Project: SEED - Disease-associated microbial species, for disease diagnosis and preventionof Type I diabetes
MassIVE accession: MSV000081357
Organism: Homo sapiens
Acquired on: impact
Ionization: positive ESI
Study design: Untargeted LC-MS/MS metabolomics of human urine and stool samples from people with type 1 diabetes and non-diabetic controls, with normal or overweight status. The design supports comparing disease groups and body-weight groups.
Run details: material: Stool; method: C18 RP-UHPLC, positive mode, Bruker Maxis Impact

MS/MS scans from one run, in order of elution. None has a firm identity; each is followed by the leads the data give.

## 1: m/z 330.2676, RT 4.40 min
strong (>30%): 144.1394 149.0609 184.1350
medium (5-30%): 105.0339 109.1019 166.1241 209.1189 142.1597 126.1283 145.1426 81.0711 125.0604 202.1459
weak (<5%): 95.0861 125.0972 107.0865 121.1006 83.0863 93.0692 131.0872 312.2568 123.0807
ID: Ion formula probably C18H36NO4+.

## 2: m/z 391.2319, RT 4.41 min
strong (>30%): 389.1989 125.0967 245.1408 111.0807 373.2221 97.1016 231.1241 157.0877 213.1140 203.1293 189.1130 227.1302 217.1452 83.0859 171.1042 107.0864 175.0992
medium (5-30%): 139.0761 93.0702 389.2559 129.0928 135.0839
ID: Ion formula probably C19H35O8+. This scan alone may not settle the call.

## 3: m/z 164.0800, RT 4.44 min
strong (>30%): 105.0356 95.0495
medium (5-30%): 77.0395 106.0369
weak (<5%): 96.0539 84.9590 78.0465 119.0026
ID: Ion formula probably C10H11O2+. The selected precursor is its M+1 isotope peak.

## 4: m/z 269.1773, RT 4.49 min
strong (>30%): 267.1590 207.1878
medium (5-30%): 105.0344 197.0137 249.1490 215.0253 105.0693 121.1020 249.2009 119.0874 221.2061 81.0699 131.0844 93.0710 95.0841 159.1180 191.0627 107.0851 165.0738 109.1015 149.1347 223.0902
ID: Ion formula probably C15H25O4+. This scan alone may not settle the call.

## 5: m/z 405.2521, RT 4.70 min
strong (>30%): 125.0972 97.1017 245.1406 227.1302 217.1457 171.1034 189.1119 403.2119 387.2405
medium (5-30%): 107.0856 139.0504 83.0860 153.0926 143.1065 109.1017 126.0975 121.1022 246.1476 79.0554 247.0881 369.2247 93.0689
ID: Ion formula probably C20H37O8+.

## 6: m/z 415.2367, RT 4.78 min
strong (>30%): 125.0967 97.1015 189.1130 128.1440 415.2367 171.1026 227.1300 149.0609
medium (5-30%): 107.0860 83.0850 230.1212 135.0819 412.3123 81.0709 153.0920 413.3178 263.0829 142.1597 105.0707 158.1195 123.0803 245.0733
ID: Ion formula probably C21H35O8+. This scan alone may not settle the call.

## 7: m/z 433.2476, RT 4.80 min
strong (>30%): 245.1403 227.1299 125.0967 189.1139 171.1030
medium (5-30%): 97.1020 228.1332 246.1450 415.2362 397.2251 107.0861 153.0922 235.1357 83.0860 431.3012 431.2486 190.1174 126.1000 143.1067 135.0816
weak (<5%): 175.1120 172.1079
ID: Ion formula probably C21H37O9+.

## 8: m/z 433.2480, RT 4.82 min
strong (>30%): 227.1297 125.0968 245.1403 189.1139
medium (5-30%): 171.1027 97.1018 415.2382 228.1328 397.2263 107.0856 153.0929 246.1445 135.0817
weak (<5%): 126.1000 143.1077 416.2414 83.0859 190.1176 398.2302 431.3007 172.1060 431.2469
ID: Ion formula probably C21H37O9+.

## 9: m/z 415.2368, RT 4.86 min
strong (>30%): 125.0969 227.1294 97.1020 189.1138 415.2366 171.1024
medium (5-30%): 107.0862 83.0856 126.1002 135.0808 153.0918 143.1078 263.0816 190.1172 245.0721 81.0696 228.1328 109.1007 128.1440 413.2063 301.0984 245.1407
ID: Ion formula probably C21H35O8+.

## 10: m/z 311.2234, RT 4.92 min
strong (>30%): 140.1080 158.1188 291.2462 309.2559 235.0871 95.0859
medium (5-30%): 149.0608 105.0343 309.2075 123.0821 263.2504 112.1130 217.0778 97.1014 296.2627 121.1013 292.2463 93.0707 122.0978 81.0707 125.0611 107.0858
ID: Ion formula probably C18H31O4+. This scan alone may not settle the call. Much of the strong signal is not assigned to this ion.

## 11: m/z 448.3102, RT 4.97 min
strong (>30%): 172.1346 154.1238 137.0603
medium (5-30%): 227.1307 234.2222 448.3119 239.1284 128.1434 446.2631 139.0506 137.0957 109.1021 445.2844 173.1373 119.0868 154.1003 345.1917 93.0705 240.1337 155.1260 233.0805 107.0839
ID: Likely formula C26H41NO5 ([M+H]+, ion C26H42NO5+). This scan alone may not settle the call.

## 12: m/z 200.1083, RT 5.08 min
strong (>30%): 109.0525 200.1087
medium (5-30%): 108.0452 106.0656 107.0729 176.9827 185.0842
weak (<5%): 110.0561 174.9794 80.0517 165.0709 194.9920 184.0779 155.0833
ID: [M+H]+ of C13H13NO; a weak lead is 3-(4-methylanilino)phenol, Cc1ccc(Nc2cccc(O)c2)cc1 or something close to it.

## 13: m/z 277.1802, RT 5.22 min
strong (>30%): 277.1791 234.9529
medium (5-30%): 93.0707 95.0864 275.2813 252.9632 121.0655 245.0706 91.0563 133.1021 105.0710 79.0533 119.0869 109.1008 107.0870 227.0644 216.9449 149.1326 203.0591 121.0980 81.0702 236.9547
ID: Ion formula C17H25O3+; adduct and structure open. This scan alone may not settle the call.

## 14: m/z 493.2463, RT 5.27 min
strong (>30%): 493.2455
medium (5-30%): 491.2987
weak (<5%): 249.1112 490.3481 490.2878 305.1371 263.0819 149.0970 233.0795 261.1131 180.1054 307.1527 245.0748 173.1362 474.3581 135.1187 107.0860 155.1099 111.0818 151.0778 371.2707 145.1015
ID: Ion formula probably C24H38NaO9+. This scan alone may not settle the call.

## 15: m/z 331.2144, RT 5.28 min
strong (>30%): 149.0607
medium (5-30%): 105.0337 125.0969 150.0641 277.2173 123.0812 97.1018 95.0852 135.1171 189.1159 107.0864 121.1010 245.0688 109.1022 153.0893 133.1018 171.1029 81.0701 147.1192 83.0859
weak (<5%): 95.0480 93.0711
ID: Ion formula probably C17H31O6+. Another ion of the same compound would help confirm this.

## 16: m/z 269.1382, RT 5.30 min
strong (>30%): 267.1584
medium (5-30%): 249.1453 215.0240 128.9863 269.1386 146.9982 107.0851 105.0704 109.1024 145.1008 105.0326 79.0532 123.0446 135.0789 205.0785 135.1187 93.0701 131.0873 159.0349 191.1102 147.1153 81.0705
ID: Ion formula probably C14H21O5+. This scan alone may not settle the call. Much of the strong signal is not assigned to this ion.

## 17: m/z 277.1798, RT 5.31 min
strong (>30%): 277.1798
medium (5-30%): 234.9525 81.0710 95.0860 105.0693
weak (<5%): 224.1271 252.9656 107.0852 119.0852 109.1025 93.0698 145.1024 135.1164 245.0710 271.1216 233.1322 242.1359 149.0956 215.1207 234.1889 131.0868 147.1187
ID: Ion formula probably C17H25O3+.

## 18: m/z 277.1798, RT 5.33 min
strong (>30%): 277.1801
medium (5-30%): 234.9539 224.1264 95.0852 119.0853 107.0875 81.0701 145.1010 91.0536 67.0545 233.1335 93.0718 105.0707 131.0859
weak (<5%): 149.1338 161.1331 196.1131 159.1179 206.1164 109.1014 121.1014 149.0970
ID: Ion formula probably C17H25O3+.

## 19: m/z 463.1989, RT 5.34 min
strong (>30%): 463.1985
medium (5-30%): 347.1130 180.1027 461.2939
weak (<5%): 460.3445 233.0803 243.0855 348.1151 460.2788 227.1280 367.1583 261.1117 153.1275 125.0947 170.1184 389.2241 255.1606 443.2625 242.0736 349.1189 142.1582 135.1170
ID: Ion formula probably C22H32NaO9+. This scan alone may not settle the call.

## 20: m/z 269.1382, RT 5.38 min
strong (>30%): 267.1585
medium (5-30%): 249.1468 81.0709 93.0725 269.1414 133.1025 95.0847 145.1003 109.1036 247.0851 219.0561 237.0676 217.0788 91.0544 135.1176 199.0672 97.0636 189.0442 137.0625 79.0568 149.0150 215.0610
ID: Ion formula C14H21O5+; adduct and structure open. This scan alone may not settle the call. Much of the strong signal is not assigned to this ion.

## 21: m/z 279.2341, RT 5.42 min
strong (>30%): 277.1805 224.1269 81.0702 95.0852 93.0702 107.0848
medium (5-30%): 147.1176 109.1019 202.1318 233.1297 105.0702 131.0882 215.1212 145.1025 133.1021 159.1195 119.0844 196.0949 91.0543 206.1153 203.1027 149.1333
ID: Ion formula C18H31O2+; adduct and structure open. This scan alone may not settle the call. Much of the strong signal is not assigned to this ion.

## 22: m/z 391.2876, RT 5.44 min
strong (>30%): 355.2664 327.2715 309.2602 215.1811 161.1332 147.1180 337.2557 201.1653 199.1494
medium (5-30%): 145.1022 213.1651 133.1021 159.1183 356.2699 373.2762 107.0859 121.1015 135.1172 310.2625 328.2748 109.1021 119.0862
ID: Likely 12-Ketolithocholic acid, CC(CCC(=O)O)C1CCC2C3CCC4CC(O)CCC4(C)C3CC(=O)C12C or a close isomer (C24H38O4, [M+H]+). This scan alone may not settle the call.
Possible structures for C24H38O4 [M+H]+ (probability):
12-Ketolithocholic acid, CC(CCC(=O)O)C1CCC2C3CCC4CC(O)CCC4(C)C3CC(=O)C12C, p=20%
3a,7k-chenodeoxy-cholic-acid, CC(CCC(=O)O)C1CCC2C3C(=O)CC4CC(O)CCC4(C)C3CCC12C, p=6%
3beta-Hydroxy-11-oxo-5beta-cholan-24-oic Acid, CC(CCC(=O)O)C1CCC2C3CCC4CC(O)CCC4(C)C3C(=O)CC12C, p=5%
7beta-Hydroxy-12-oxo-5beta-cholan-24-oic Acid, CC(CCC(=O)O)C1CCC2C3C(O)CC4CCCCC4(C)C3CC(=O)C12C, p=4%
CC(CCC(=O)O)C1CCC2C3CC(=O)C4CC(O)CCC4(C)C3CCC12C, p=4%
something else, p=61%
